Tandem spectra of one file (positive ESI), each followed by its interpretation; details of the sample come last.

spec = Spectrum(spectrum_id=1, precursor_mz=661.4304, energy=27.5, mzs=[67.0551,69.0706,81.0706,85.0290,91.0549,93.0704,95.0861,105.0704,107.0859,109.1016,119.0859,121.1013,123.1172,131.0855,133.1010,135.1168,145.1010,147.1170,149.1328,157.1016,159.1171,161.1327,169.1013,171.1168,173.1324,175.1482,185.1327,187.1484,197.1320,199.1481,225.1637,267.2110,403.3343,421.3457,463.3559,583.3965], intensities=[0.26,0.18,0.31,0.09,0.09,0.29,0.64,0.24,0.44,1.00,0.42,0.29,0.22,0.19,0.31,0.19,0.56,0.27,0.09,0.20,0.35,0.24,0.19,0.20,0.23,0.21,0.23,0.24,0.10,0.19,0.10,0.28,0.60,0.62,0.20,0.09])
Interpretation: C38H61O9+; most likely C38H60O9 as [M+H]+. No structure assigned. Class: Prenol lipids.
Peaks:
- 421.3457 C30H45O+
- 267.2110 C20H27+
- 225.1637 C17H21+
- 199.1481 C15H19+
- 197.1320 C15H17+
- 187.1484 C14H19+
- 185.1327 C14H17+
- 175.1482 C13H19+
- 173.1324 C13H17+
- 171.1168 C13H15+
- 169.1013 C13H13+
- 161.1327 C12H17+
- 159.1171 C12H15+
- 157.1016 C12H13+
- 149.1328 C11H17+
- 147.1170 C11H15+
- 145.1010 C11H13+
- 135.1168 C10H15+
- 133.1010 C10H13+
- 131.0855 C10H11+
- 123.1172 C9H15+
- 121.1013 C9H13+
- 119.0859 C9H11+
- 109.1016 C8H13+
- 107.0859 C8H11+
- 105.0704 C8H9+
- 95.0861 C7H11+
- 93.0704 C7H9+
- 91.0549 C7H7+
- 85.0290 C4H5O2+
- 81.0706 C6H9+
- 69.0706 C5H9+
- 67.0551 C5H7+

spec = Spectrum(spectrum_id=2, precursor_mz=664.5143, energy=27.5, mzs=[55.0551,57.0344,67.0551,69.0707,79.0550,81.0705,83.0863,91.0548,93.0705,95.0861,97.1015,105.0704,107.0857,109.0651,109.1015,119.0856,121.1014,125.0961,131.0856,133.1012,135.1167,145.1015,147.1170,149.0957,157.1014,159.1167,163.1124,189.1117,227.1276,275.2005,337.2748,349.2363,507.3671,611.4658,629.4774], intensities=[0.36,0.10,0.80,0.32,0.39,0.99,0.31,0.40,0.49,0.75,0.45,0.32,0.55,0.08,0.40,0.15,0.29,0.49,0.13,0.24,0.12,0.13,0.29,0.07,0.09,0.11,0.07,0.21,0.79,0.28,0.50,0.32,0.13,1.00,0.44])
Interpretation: Best ion formula, uncertain: C39H70NO7+.
Peaks:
- 629.4774 C39H65O6+ (loss of H2O + NH3)
- 611.4658 C39H63O5+ (loss of 2 H2O + NH3)
- 507.3671 C30H51O6+
- 337.2748 C21H37O3+
- 275.2005 C18H27O2+
- 227.1276 C12H19O4+
- 189.1117 C9H17O4+
- 163.1124 C11H15O+
- 159.1167 C12H15+
- 157.1014 C12H13+
- 149.0957 C10H13O+
- 147.1170 C11H15+
- 145.1015 C11H13+
- 135.1167 C10H15+
- 133.1012 C10H13+
- 131.0856 C10H11+
- 125.0961 C8H13O+
- 121.1014 C9H13+
- 119.0856 C9H11+
- 109.1015 C8H13+
- 109.0651 C7H9O+
- 107.0857 C8H11+
- 105.0704 C8H9+
- 97.1015 C7H13+
- 95.0861 C7H11+
- 93.0705 C7H9+
- 91.0548 C7H7+
- 83.0863 C6H11+
- 81.0705 C6H9+
- 79.0550 C6H7+
- 69.0707 C5H9+
- 67.0551 C5H7+
- 57.0344 C3H5O+
- 55.0551 C4H7+

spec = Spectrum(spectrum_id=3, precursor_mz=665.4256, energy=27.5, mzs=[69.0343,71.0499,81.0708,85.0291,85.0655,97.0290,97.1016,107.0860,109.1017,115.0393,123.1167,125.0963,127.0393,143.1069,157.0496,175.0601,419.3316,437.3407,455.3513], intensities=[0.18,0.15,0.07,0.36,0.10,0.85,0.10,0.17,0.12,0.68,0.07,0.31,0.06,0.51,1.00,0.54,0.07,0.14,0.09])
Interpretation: Tentatively CC(=O)OC1C(OC2CCC34CC35CCC3(C)C(C6(C)CCC(C(C)(C)O)O6)C(O)CC3(C)C5CC(O)C4C2(C)C)OCC(O)C1O or a related isomer (C37H60O10, [M+H]+). Class: Steroids and steroid derivatives.
Peaks:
- 455.3513 C30H47O3+
- 437.3407 C30H45O2+
- 175.0601 C7H11O5+
- 157.0496 C7H9O4+
- 143.1069 C8H15O2+
- 127.0393 C6H7O3+
- 125.0963 C8H13O+
- 123.1167 C9H15+
- 115.0393 C5H7O3+
- 109.1017 C8H13+
- 107.0860 C8H11+
- 97.1016 C7H13+
- 97.0290 C5H5O2+
- 85.0655 C5H9O+
- 85.0291 C4H5O2+
- 81.0708 C6H9+
- 71.0499 C4H7O+
- 69.0343 C4H5O+
Chance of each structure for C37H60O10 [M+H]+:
- CC(=O)OC1C(OC2CCC34CC35CCC3(C)C(C6(C)CCC(C(C)(C)O)O6)C(O)CC3(C)C5CC(O)C4C2(C)C)OCC(O)C1O, p=0.12
- none of these, p=0.88

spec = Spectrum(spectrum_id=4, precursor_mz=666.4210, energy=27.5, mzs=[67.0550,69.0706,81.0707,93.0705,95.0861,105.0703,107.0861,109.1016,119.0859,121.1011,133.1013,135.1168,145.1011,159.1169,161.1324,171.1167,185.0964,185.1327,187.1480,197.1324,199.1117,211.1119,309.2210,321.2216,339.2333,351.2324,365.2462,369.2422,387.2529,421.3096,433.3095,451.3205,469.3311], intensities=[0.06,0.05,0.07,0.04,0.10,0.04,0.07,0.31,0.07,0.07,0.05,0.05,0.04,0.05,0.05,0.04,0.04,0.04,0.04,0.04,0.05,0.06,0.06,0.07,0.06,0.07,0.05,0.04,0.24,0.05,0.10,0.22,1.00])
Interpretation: C36H60NO10+; most likely C36H56O10 as [M+NH4]+. No structure assigned.
Peaks:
- 469.3311 C30H45O4+
- 387.2529 C24H35O4+
- 369.2422 C24H33O3+
- 351.2324 C24H31O2+
- 339.2333 C23H31O2+
- 321.2216 C23H29O+
- 309.2210 C22H29O+
- 211.1119 C15H15O+
- 199.1117 C14H15O+
- 197.1324 C15H17+
- 187.1480 C14H19+
- 185.1327 C14H17+
- 185.0964 C13H13O+
- 171.1167 C13H15+
- 161.1324 C12H17+
- 159.1169 C12H15+
- 145.1011 C11H13+
- 135.1168 C10H15+
- 133.1013 C10H13+
- 121.1011 C9H13+
- 119.0859 C9H11+
- 109.1016 C8H13+
- 107.0861 C8H11+
- 105.0703 C8H9+
- 95.0861 C7H11+
- 93.0705 C7H9+
- 81.0707 C6H9+
- 69.0706 C5H9+
- 67.0550 C5H7+

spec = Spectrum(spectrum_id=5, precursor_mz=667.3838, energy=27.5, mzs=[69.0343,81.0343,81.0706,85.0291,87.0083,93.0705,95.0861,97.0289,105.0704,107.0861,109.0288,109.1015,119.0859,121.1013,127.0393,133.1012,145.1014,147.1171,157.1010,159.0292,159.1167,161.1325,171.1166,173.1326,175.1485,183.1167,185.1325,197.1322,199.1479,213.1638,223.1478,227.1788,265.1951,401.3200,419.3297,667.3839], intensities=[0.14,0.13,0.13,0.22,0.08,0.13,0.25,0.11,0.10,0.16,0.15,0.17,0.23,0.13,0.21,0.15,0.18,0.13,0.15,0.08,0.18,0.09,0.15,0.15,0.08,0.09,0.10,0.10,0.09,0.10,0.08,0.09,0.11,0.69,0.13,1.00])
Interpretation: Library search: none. Ranked ion formulas (unconfirmed): C39H55O9+, score 0.67. If right, neutral C39H54O9, [M+H]+. Assuming C39H55O9+: fragments: 401.3200 C30H41+, 265.1951 C20H25+, 223.1478 C17H19+, 213.1638 C16H21+, 199.1479 C15H19+, 197.1322 C15H17+, 185.1325 C14H17+, 183.1167 C14H15+, 175.1485 C13H19+, 173.1326 C13H17+, 171.1166 C13H15+, 161.1325 C12H17+, 159.1167 C12H15+, 159.0292 C6H7O5+, 157.1010 C12H13+, 147.1171 C11H15+, 145.1014 C11H13+, 133.1012 C10H13+, 127.0393 C6H7O3+, 121.1013 C9H13+, 119.0859 C9H11+, 109.1015 C8H13+, 109.0288 C6H5O2+, 107.0861 C8H11+, 105.0704 C8H9+, 97.0289 C5H5O2+, 95.0861 C7H11+, 93.0705 C7H9+, 87.0083 C3H3O3+, 85.0291 C4H5O2+, 81.0706 C6H9+, 81.0343 C5H5O+, 69.0343 C4H5O+.

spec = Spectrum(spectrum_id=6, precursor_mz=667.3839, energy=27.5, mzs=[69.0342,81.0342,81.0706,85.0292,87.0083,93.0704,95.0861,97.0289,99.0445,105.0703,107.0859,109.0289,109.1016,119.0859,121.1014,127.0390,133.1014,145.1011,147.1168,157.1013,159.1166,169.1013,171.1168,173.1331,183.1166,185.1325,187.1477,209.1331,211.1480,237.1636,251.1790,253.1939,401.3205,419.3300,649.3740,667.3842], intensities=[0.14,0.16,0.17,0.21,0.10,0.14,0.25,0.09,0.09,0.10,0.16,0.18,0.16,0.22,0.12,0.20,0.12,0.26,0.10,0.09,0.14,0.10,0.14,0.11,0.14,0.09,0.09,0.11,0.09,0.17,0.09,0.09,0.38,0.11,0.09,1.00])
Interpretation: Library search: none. Ranked ion formulas (unconfirmed): C39H55O9+, score 0.89. If right, neutral C39H54O9, [M+H]+. Assuming C39H55O9+: fragments: 649.3740 C39H53O8+, 401.3205 C30H41+, 251.1790 C19H23+, 237.1636 C18H21+, 211.1480 C16H19+, 209.1331 C16H17+, 187.1477 C14H19+, 185.1325 C14H17+, 183.1166 C14H15+, 173.1331 C13H17+, 171.1168 C13H15+, 169.1013 C13H13+, 159.1166 C12H15+, 157.1013 C12H13+, 147.1168 C11H15+, 145.1011 C11H13+, 133.1014 C10H13+, 127.0390 C6H7O3+, 121.1014 C9H13+, 119.0859 C9H11+, 109.1016 C8H13+, 109.0289 C6H5O2+, 107.0859 C8H11+, 105.0703 C8H9+, 99.0445 C5H7O2+, 97.0289 C5H5O2+, 95.0861 C7H11+, 93.0704 C7H9+, 87.0083 C3H3O3+, 85.0292 C4H5O2+, 81.0706 C6H9+, 81.0342 C5H5O+, 69.0342 C4H5O+. Mass differences fit H2O to 649.3740.

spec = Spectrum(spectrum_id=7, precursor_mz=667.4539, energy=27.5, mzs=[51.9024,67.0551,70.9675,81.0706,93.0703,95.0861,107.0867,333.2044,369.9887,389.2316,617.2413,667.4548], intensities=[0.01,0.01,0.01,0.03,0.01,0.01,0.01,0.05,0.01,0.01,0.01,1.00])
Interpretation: Best ion formula, uncertain: C39H64NaO7+.
Peaks:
- 667.4548 precursor
- 333.2044 C18H30NaO4+
- 107.0867 C8H11+
- 95.0861 C7H11+
- 93.0703 C7H9+
- 81.0706 C6H9+
- 67.0551 C5H7+

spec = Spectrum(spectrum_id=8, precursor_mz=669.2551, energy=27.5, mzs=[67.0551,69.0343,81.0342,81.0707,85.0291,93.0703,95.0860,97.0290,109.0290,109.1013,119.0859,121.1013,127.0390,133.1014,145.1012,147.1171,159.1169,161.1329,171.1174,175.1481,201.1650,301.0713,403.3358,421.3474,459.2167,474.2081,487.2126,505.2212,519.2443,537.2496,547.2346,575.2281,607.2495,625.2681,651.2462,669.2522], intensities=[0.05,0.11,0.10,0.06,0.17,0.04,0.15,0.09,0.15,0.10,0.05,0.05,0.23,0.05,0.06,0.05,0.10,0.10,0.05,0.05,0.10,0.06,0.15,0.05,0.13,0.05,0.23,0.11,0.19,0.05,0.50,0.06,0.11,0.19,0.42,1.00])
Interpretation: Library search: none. Ranked ion formulas (unconfirmed): C33H41ClF3N2O7+, score 0.76; C36H37N4O9+, score 0.23. If right, neutral C33H40ClF3N2O7, [M+H]+. Assuming C33H41ClF3N2O7+: assigned ions: 651.2462 C33H39ClF3N2O6+, 625.2681 C32H41ClF3N2O5+, 547.2346 C30H35ClF3N2O2+, 459.2167 C23H36ClO7+, 175.1481 C13H19+, 161.1329 C12H17+, 159.1169 C12H15+, 147.1171 C11H15+, 145.1012 C11H13+, 133.1014 C10H13+, 127.0390 C6H7O3+, 121.1013 C9H13+, 109.1013 C8H13+, 95.0860 C7H11+, 85.0291 C4H5O2+, 81.0707 C6H9+, 69.0343 C4H5O+, 67.0551 C5H7+. Mass differences fit H2O to 651.2462, CO2 to 625.2681.

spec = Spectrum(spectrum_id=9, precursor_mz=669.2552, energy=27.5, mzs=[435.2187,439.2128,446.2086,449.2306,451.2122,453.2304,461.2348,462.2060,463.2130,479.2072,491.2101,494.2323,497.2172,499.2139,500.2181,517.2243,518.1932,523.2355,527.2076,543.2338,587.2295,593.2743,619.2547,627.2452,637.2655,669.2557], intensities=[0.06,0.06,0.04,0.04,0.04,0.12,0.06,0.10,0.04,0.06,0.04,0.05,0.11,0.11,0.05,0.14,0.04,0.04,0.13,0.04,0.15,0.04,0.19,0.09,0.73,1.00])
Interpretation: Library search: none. Ranked ion formulas (unconfirmed): C36H37N4O9+, score 0.10. Mass differences fit C2H2O to 627.2452.

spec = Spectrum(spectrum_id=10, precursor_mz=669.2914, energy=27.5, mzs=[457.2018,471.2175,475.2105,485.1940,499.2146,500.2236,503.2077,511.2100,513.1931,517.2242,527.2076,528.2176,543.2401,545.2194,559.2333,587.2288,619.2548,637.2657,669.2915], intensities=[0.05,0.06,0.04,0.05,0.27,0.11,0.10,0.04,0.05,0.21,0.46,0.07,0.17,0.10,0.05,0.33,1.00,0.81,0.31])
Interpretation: Best ion formula, uncertain: C37H41N4O8+.
Peaks:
- 669.2915 precursor
- 637.2657 C36H37N4O7+ (loss of CH4O)
- 619.2548 C36H35N4O6+ (loss of CH6O2)
- 587.2288 C35H31N4O5+ (loss of C2H10O3)
- 545.2194 C32H33O8+
- 528.2176 C35H30NO4+
- 527.2076 C32H31O7+
- 513.1931 C31H29O7+
- 511.2100 C27H31N2O8+
- 500.2236 C34H30NO3+
- 499.2146 C34H29NO3+•
- 485.1940 C25H29N2O8+

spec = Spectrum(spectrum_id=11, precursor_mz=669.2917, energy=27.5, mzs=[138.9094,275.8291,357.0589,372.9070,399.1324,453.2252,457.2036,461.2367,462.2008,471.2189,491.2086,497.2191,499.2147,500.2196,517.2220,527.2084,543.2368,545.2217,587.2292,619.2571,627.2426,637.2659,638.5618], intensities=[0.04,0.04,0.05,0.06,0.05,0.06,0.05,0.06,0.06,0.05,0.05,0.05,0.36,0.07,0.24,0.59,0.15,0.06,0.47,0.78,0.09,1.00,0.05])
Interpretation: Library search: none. Ranked ion formulas (unconfirmed): C37H41N4O8+, score 0.14. Mass differences fit CH4O to 637.2659.

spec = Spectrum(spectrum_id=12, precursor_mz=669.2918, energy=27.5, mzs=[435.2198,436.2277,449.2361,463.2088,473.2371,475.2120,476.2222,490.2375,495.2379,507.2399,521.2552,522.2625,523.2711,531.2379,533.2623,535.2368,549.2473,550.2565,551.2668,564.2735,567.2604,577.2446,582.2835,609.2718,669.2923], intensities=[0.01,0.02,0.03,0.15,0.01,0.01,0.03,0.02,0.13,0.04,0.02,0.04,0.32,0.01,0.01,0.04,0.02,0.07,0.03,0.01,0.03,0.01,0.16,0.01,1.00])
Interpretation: C37H41N4O8+; most likely C37H40N4O8 as [M+H]+. No structure assigned. Class: Tetrapyrroles and derivatives.
Peaks:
- 669.2923 precursor
- 609.2718 C35H37N4O6+ (loss of C2H4O2)
- 577.2446 C34H33N4O5+ (loss of C3H8O3)
- 567.2604 C33H35N4O5+
- 550.2565 C30H36N3O7+
- 531.2379 C32H35O7+
- 507.2399 C31H31N4O3+
- 495.2379 C29H35O7+
- 490.2375 C33H32NO3+
- 476.2222 C32H30NO3+
- 463.2088 C23H31N2O8+
- 449.2361 C31H31NO2+•
- 436.2277 C30H30NO2+

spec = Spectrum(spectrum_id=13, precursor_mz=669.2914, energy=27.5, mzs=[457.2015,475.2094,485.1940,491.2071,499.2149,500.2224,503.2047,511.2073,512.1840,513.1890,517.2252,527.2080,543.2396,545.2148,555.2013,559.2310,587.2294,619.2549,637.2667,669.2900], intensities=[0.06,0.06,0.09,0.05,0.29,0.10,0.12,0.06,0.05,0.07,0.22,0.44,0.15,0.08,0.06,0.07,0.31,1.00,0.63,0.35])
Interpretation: Best ion formula, uncertain: C37H41N4O8+.
Peaks:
- 669.2900 precursor
- 637.2667 C36H37N4O7+ (loss of CH4O)
- 619.2549 C36H35N4O6+ (loss of CH6O2)
- 587.2294 C35H31N4O5+ (loss of C2H10O3)
- 555.2013 C33H31O8+
- 527.2080 C32H31O7+
- 517.2252 C32H29N4O3+
- 511.2073 C27H31N2O8+
- 503.2047 C28H29N3O6+•
- 500.2224 C34H30NO3+
- 499.2149 C34H29NO3+•
- 485.1940 C25H29N2O8+
- 475.2094 C24H31N2O8+

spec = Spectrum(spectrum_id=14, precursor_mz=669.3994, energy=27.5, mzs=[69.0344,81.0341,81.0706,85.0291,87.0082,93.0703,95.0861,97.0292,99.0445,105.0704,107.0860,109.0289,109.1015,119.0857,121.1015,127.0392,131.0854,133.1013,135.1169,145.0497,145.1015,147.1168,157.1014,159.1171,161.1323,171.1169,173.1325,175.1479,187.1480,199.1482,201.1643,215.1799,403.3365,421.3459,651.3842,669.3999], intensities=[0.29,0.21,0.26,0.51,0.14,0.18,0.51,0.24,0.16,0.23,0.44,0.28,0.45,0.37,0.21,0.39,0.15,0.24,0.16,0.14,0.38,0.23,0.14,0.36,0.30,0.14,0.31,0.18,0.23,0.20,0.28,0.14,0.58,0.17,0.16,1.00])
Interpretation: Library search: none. Ranked ion formulas (unconfirmed): C39H57O9+, score 0.74. If right, neutral C39H56O9, [M+H]+. Assuming C39H57O9+: main product ions: 421.3459 C30H45O+, 403.3365 C30H43+, 215.1799 C16H23+, 201.1643 C15H21+, 199.1482 C15H19+, 187.1480 C14H19+, 175.1479 C13H19+, 173.1325 C13H17+, 171.1169 C13H15+, 161.1323 C12H17+, 159.1171 C12H15+, 157.1014 C12H13+, 147.1168 C11H15+, 145.1015 C11H13+, 145.0497 C6H9O4+, 135.1169 C10H15+, 133.1013 C10H13+, 131.0854 C10H11+, 127.0392 C6H7O3+, 121.1015 C9H13+, 119.0857 C9H11+, 109.1015 C8H13+, 109.0289 C6H5O2+, 107.0860 C8H11+, 105.0704 C8H9+, 99.0445 C5H7O2+, 97.0292 C5H5O2+, 95.0861 C7H11+, 93.0703 C7H9+, 87.0082 C3H3O3+, 85.0291 C4H5O2+, 81.0706 C6H9+, 81.0341 C5H5O+, 69.0344 C4H5O+.

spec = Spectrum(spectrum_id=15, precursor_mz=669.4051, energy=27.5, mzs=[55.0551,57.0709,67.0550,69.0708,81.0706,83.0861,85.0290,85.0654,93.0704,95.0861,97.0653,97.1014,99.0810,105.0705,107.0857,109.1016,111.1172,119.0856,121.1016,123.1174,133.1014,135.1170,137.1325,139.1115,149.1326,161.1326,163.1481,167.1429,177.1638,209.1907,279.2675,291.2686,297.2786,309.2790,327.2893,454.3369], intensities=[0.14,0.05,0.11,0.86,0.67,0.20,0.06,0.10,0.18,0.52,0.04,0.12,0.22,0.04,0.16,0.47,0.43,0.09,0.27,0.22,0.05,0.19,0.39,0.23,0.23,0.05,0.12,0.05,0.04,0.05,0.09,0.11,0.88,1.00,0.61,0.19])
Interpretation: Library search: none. Formula: undetermined. Small ions: 163.1481 C12H19+, 161.1326 C12H17+, 149.1326 C11H17+, 139.1115 C9H15O+, 137.1325 C10H17+, 135.1170 C10H15+, 123.1174 C9H15+, 121.1016 C9H13+, 119.0856 C9H11+, 111.1172 C8H15+, 109.1016 C8H13+, 107.0857 C8H11+, 99.0810 C6H11O+, 97.1014 C7H13+, 95.0861 C7H11+, 93.0704 C7H9+, 85.0654 C5H9O+, 85.0290 C4H5O2+, 83.0861 C6H11+.

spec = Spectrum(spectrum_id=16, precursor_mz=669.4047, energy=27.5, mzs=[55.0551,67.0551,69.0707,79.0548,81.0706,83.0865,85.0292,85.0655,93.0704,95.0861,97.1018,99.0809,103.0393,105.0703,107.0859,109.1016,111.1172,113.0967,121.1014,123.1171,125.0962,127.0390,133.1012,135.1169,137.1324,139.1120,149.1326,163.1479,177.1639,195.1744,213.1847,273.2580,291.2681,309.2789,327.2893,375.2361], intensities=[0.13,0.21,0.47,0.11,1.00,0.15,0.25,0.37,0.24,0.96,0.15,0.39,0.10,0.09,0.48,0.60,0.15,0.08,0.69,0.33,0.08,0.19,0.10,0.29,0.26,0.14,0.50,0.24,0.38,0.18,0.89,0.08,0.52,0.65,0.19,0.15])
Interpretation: C32H61O14+; most likely C32H60O14 as [M+H]+. No structure assigned.
Peaks:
- 327.2893 C20H39O3+
- 309.2789 C20H37O2+
- 291.2681 C20H35O+
- 273.2580 C20H33+
- 213.1847 C13H25O2+
- 195.1744 C13H23O+
- 177.1639 C13H21+
- 163.1479 C12H19+
- 149.1326 C11H17+
- 139.1120 C9H15O+
- 137.1324 C10H17+
- 135.1169 C10H15+
- 133.1012 C10H13+
- 127.0390 C6H7O3+
- 125.0962 C8H13O+
- 123.1171 C9H15+
- 121.1014 C9H13+
- 113.0967 C7H13O+
- 111.1172 C8H15+
- 109.1016 C8H13+
- 107.0859 C8H11+
- 105.0703 C8H9+
- 103.0393 C4H7O3+
- 99.0809 C6H11O+
- 97.1018 C7H13+
- 95.0861 C7H11+
- 93.0704 C7H9+
- 85.0655 C5H9O+
- 85.0292 C4H5O2+
- 83.0865 C6H11+
- 81.0706 C6H9+
- 79.0548 C6H7+
- 69.0707 C5H9+
- 67.0551 C5H7+
- 55.0551 C4H7+

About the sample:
Species named by the depositors: Astragalus membranaceus
Acquired on: Q Exactive
Title: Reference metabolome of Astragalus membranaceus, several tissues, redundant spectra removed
